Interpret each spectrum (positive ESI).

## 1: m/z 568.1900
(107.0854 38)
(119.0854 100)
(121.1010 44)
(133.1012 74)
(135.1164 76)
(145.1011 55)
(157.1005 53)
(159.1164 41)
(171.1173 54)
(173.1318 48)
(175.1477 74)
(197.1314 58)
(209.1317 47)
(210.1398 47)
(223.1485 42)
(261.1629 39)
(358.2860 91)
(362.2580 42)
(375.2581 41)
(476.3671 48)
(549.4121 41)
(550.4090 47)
Reads as siloxane background ion. This scan alone may not settle the call. (p = 0.93). RT = 11.0 min

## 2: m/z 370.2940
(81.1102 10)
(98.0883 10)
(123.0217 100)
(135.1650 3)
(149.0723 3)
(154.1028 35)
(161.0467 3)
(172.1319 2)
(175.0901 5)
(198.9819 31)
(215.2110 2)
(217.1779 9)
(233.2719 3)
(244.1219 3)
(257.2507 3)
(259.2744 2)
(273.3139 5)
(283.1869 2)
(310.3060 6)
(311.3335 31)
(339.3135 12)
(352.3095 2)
Best ion formula, uncertain: C21H40NO4+. This scan alone may not settle the call. RT = 10.1 min

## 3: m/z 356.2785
(123.0668 100) C7H9NO+•
(128.1248 2)
(141.0901 2)
(154.1625 10)
(185.1715 4)
(199.2061 11) C13H27O+
(203.0824 3)
(250.1732 4)
(268.1345 3)
(286.1132 7)
(296.1048 3)
(297.3185 8)
(297.9320 5)
(299.2486 3)
(320.1082 2)
(325.3529 8)
(338.3220 9)
(339.3628 11)
(341.0981 3)
Best ion formula, uncertain: C20H38NO4+. (p = 0.66). RT = 10.3 min

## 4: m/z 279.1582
(95.0850 11) C7H11+
(109.1007 7) C8H13+
(121.1015 2)
(123.1169 4) C9H15+
(135.1167 3)
(137.1324 5) C10H17+
(149.0231 100) C8H5O3+
(149.0968 2)
(151.1483 2)
(173.1298 2)
(187.1495 2)
(195.1383 2)
(209.1540 3)
(243.2108 2)
(261.2209 4)
Likely formula C16H22O4 ([M+H]+, ion C16H23O4+). Likely class: Benzene and substituted derivatives. (p = 0.96). RT = 9.2 min.
Structure candidates for C16H22O4 [M+H]+, most likely first: Dibutyl phthalate, CCCCOC(=O)c1ccccc1C(=O)OCCCC (30%) | Diisobutyl phthalate, CC(C)COC(=O)c1ccccc1C(=O)OCC(C)C (7%) | MEHP, CCCCC(CC)COC(=O)c1ccccc1C(=O)O (5%) | none of these (58%)

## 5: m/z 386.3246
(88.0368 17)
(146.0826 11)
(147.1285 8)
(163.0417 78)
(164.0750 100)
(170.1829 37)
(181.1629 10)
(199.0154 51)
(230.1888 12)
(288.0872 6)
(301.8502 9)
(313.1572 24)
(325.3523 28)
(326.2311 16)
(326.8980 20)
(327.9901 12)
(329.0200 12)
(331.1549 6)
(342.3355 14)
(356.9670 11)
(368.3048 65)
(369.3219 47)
Best ion formula, uncertain: C22H44NO4+. This scan alone may not settle the call. Some main peaks are unassigned, so the spectrum may be mixed. RT = 9.8 min

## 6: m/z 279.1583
(95.0852 7) C7H11+
(109.1007 4) C8H13+
(123.1165 3)
(135.1164 2)
(137.1322 3)
(149.0232 100) C8H5O3+
(151.1494 2)
(220.9704 4)
[M+H]+ of C16H22O4; a weak lead is Dibutyl phthalate, CCCCOC(=O)c1ccccc1C(=O)OCCCC or something close to it. Likely class: Benzene and substituted derivatives. (p = 0.51). RT = 9.9 min.
Structure candidates for C16H22O4 [M+H]+, most likely first: Dibutyl phthalate, CCCCOC(=O)c1ccccc1C(=O)OCCCC (51%) | Diisobutyl phthalate, CC(C)COC(=O)c1ccccc1C(=O)OCC(C)C (7%) | MEHP, CCCCC(CC)COC(=O)c1ccccc1C(=O)O (5%) | none of these (37%)

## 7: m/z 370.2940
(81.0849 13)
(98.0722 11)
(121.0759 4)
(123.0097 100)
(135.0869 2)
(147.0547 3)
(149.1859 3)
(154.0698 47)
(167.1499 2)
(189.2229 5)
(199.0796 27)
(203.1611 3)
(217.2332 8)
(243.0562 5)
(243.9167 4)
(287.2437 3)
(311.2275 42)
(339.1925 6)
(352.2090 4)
Best ion formula, uncertain: C21H40NO4+. Some main peaks are unassigned, so the spectrum may be mixed. RT = 10.5 min

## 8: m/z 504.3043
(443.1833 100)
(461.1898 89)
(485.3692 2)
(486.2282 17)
Best ion formula, uncertain: C23H48NNaO7P+. This scan alone may not settle the call. Some main peaks are unassigned, so the spectrum may be mixed. RT = 9.3 min

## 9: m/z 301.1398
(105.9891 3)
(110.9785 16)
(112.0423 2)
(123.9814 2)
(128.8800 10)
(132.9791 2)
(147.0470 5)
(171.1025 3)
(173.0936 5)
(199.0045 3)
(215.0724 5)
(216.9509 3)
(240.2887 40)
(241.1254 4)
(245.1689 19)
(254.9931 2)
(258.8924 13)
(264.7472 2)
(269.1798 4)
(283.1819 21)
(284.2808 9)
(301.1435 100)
Best ion formula, uncertain: C16H22NaO4+. This scan alone may not settle the call. RT = 10.6 min

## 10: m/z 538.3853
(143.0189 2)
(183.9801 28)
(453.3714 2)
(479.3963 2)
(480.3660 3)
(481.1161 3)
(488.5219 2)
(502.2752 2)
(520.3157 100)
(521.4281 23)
Ion formula C27H57NO7P+; adduct and structure open. This scan alone may not settle the call. Some main peaks are unassigned, so the spectrum may be mixed. RT = 10.1 min

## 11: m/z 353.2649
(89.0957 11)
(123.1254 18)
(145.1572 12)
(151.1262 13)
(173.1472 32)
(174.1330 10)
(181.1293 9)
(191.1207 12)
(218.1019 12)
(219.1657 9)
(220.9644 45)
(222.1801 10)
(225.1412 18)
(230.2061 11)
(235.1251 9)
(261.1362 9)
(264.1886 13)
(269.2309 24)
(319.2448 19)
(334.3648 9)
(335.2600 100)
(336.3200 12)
Fragments with one fitting formula: 89.0957 C5H13O+. RT = 9.5 min

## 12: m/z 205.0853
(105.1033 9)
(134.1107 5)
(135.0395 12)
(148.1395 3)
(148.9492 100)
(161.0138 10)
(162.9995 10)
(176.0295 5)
Best ion formula, uncertain: C12H13O3+. This scan alone may not settle the call. Some main peaks are unassigned, so the spectrum may be mixed. RT = 10.7 min

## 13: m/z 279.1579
(95.0851 12) C7H11+
(109.1008 9) C8H13+
(123.1162 3)
(135.1168 3)
(137.1317 4)
(149.0231 100) C8H5O3+
(173.1322 2)
(181.1234 2)
(261.2185 3)
[M+H]+ of C16H22O4; a weak lead is Dibutyl phthalate, CCCCOC(=O)c1ccccc1C(=O)OCCCC or something close to it. Likely class: Benzene and substituted derivatives. (p = 0.51). RT = 10.3 min.
Structure candidates for C16H22O4 [M+H]+, most likely first: Dibutyl phthalate, CCCCOC(=O)c1ccccc1C(=O)OCCCC (51%) | Diisobutyl phthalate, CC(C)COC(=O)c1ccccc1C(=O)OCC(C)C (7%) | MEHP, CCCCC(CC)COC(=O)c1ccccc1C(=O)O (5%) | none of these (37%)

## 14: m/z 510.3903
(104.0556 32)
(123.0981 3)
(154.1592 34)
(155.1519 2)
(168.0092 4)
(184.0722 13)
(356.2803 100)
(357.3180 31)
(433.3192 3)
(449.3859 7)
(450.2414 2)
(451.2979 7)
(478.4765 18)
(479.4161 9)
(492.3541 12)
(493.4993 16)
Best ion formula, uncertain: C26H57NO6P+. This scan alone may not settle the call. RT = 9.9 min

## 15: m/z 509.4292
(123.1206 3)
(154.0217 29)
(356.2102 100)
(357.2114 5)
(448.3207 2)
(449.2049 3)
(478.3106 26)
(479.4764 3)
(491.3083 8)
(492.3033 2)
Best ion formula, uncertain: C30H57N2O4+. This scan alone may not settle the call. Some main peaks are unassigned, so the spectrum may be mixed. RT = 9.3 min

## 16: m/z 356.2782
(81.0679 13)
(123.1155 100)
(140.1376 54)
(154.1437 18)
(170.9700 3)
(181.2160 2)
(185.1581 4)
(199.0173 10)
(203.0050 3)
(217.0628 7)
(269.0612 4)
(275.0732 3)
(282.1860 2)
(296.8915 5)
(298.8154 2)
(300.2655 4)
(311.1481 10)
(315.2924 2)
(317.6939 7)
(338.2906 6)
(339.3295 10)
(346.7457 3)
Best ion formula, uncertain: C20H38NO4+. This scan alone may not settle the call. Some main peaks are unassigned, so the spectrum may be mixed. RT = 9.6 min

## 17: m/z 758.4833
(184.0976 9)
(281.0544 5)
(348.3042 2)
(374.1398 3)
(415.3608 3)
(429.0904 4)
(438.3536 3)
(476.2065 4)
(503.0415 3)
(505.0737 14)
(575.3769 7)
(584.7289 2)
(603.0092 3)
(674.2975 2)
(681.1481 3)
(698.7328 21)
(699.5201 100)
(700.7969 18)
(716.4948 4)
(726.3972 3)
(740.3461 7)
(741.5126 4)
Best ion formula, uncertain: C44H64N5O6+. This ion alone may not settle the call. RT = 10.5 min

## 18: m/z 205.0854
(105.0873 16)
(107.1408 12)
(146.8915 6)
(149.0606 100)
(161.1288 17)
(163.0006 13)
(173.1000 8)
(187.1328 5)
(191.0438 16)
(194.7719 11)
Best ion formula, uncertain: C12H13O3+. This scan alone may not settle the call. RT = 10.2 min

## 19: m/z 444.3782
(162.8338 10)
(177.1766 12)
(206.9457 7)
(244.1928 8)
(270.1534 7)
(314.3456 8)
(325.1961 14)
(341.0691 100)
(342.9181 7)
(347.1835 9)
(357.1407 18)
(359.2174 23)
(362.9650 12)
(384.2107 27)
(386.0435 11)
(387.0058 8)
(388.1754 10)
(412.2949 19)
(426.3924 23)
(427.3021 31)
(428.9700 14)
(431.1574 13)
Reads as siloxane background ion. This scan alone may not settle the call. (p = 0.93). RT = 10.1 min

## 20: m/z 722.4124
(213.0856 4) C9H13N2O4+
(532.2678 100)
(533.2431 15)
(722.4083 74) C42H57N3NaO6+ precursor
Tentatively Antioxidant TH-1790, Cc1cc(C(C)(C)C)c(O)c(C)c1Cn1c(=O)n(Cc2c(C)cc(C(C)(C)C)c(O)c2C)c(=O)n(Cc2c(C)cc(C(C)(C)C)c(O)c2C)c1=O (C42H57N3O6, [M+Na]+). Likely class: Benzene and substituted derivatives. This scan alone may not settle the call. (p = 0.53). RT = 10.5 min.
Structure candidates for C42H57N3O6 [M+Na]+, most likely first: Antioxidant TH-1790, Cc1cc(C(C)(C)C)c(O)c(C)c1Cn1c(=O)n(Cc2c(C)cc(C(C)(C)C)c(O)c2C)c(=O)n(Cc2c(C)cc(C(C)(C)C)c(O)c2C)c1=O (53%) | CCc1cc(Cn2c(=O)n(Cc3cc(CC)c(O)c(C(C)(C)C)c3)c(=O)n(Cc3cc(CC)c(O)c(C(C)(C)C)c3)c2=O)cc(C(C)(C)C)c1O (3%) | CC(C)c1cc(Cn2c(=O)n(Cc3cc(C(C)C)c(O)c(C(C)C)c3)c(=O)n(Cc3cc(C(C)C)c(O)c(C(C)C)c3)c2=O)cc(C(C)C)c1O (3%) | none of these (41%)

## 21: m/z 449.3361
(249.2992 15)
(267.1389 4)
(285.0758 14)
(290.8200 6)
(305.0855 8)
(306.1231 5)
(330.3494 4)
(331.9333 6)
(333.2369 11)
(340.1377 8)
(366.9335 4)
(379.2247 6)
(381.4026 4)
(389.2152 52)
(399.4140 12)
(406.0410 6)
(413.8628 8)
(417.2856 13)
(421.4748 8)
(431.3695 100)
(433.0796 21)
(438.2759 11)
Best ion formula, uncertain: C26H45N2O4+. This scan alone may not settle the call. Some main peaks are unassigned, so the spectrum may be mixed. RT = 11.0 min

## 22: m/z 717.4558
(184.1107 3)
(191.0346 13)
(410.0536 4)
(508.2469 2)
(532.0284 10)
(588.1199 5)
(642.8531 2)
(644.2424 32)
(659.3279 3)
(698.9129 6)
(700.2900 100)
Best ion formula, uncertain: C42H61N4O6+. This scan alone may not settle the call. Some main peaks are unassigned, so the spectrum may be mixed. RT = 10.6 min

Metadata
Organism or sample type: Homo sapiens
Mass spectrometer: LTQ Velos ETD
Method: LC-MS/MS lipidomics, positive mode
Material: blood plasma
Clinical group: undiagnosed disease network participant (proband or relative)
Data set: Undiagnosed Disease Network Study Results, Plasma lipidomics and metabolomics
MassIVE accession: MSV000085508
